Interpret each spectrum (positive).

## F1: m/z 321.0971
[321.096,49] = precursor
[277.107,71] = C15H17O5+
[275.084,430]
[261.075,543] = C14H13O5+
[257.073,272]
[243.064,399] = C14H11O4+
[219.064,1000] = C12H11O4+
[217.085,143] = C13H13O3+
[215.069,485] = C13H11O3+
[201.054,234] = C12H9O3+
[199.075,61] = C13H11O2+
[174.022,384]
[156.011,67]
[120.081,60]
ID: Likely formula C16H16O7 ([M+H]+, ion C16H17O7+). Retention time: 33.1 min.

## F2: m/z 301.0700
[301.068,151] = precursor
[259.060,243] = C14H11O5+
[255.113,44]
[241.097,212]
[226.073,45]
[217.049,1000] = C12H9O4+
[165.159,43]
[145.128,40]
[111.090,36]
[94.122,45]
[67.077,37]
[51.066,34]
[50.051,31]
ID: Ion formula C16H13O6+; adduct and structure open. This scan alone may not settle the call. Retention time: 33.1 min.

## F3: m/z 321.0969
[277.107,64] = C15H17O5+
[275.083,417]
[261.075,497] = C14H13O5+
[257.073,268]
[243.064,453] = C14H11O4+
[219.064,1000] = C12H11O4+
[217.086,153] = C13H13O3+
[215.069,469] = C13H11O3+
[201.054,238] = C12H9O3+
[199.075,61] = C13H11O2+
[187.075,64] = C12H11O2+
[175.075,61] = C11H11O2+
[174.022,338]
[156.011,76]
ID: Likely formula C16H16O7 ([M+H]+, ion C16H17O7+). Retention time: 33.1 min.

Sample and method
Organism or sample type: Streptomyces coelicolor
MS platform: Diones UltiMate 3000
Preparation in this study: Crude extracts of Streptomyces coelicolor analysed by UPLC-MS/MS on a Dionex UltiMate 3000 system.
Study design: UPLC-MS/MS of crude extracts from Streptomyces coelicolor strains, apparently including mutants named actAB, soxR and 511, 145.
Data set: Streptomyces data August 2019
Repository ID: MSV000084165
